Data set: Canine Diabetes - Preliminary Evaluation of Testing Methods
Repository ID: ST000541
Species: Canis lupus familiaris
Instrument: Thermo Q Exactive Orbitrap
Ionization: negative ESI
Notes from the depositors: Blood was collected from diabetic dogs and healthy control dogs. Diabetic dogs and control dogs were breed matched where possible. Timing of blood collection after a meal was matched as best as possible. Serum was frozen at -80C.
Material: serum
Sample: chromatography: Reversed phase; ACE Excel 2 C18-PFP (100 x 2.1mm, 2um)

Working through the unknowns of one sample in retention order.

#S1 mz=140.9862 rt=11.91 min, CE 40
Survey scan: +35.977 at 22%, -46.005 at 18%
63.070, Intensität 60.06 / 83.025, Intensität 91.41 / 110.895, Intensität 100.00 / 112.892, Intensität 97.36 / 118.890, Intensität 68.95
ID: Best ion formula, uncertain: C2H5O5S-. Much of the strong signal is not assigned to this ion.

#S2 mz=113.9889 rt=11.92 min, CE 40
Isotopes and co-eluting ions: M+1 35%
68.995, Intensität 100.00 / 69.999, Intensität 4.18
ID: [M-H]- of C2HF3O2, probably Trifluoroacetic acid, O=C(O)C(F)(F)F. What was isolated is the M+1 isotope of that ion.

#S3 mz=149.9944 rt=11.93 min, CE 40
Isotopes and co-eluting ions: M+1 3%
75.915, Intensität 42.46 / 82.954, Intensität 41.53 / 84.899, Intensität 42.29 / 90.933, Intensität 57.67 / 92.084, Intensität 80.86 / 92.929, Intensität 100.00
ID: Reads as inorganic or metal-containing ion.

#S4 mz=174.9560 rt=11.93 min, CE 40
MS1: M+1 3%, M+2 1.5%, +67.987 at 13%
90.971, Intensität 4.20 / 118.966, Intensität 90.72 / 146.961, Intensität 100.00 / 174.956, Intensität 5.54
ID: Probably not a sample metabolite as such: calcium adduct ion, CaC3H3O6-.

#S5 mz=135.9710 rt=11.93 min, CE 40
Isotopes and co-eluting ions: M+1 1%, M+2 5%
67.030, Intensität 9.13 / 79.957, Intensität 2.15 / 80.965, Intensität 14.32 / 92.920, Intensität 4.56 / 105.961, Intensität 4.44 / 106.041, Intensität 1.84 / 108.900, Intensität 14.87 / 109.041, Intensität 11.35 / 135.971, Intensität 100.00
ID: Likely formula C2H3NO4S ([M-H]-, ion C2H2NO4S-).

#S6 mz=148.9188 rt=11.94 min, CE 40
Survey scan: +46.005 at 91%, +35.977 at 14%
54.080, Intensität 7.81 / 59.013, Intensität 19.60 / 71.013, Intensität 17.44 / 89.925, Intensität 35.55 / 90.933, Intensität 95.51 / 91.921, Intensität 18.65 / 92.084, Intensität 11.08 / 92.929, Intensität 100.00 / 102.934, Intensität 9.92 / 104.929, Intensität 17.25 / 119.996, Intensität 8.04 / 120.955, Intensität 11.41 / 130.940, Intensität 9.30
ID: Reads as inorganic or metal-containing ion.

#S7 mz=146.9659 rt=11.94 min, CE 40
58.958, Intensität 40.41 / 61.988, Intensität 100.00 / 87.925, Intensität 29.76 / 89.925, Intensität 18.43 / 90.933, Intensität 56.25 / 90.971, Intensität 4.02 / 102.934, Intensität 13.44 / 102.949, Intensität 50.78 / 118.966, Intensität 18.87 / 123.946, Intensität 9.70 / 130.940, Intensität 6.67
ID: Reads as inorganic or metal-containing ion. The spectrum may be mixed.

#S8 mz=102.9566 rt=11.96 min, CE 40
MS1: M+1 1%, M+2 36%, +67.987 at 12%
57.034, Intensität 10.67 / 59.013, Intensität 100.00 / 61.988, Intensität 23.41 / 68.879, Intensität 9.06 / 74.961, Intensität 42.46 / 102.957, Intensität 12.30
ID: Reads as inorganic or metal-containing ion. This scan alone may not settle the call.

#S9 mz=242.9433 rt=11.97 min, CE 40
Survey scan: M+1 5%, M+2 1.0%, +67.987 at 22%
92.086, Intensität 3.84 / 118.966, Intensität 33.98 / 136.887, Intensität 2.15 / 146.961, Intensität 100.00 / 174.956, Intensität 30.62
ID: Reads as inorganic or metal-containing ion.

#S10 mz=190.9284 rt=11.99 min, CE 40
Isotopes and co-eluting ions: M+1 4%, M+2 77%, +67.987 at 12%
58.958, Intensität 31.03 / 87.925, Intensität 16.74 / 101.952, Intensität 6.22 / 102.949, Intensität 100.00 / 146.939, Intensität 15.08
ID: Reads as inorganic or metal-containing ion.

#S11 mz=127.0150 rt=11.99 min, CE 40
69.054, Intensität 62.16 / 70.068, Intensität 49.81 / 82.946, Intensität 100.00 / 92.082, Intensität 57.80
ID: Best ion formula, uncertain: C4H3N2O3-. Much of the strong signal is not assigned to this ion.

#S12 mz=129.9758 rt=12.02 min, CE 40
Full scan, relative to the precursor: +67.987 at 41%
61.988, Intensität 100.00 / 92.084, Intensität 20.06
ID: Reads as inorganic or metal-containing ion. This scan alone may not settle the call.

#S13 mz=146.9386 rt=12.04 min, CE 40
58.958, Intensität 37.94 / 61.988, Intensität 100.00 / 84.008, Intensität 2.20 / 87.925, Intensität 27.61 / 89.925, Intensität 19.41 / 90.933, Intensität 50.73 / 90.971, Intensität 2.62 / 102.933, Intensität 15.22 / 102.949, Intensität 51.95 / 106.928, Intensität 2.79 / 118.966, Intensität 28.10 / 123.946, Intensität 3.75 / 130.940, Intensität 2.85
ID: Reads as inorganic or metal-containing ion. The spectrum may be mixed.

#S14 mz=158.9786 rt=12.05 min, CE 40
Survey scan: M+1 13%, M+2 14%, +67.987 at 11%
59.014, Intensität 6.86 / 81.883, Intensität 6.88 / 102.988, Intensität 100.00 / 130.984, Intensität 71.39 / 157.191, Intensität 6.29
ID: Probably not a sample metabolite as such: magnesium adduct ion, MgC3H3O6-. This scan alone may not settle the call.

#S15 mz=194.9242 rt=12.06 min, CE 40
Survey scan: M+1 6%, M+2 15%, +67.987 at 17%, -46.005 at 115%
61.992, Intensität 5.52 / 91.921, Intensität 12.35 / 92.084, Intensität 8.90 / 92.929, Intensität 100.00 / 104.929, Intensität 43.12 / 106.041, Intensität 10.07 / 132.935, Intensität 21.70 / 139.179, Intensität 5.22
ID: Reads as inorganic or metal-containing ion.
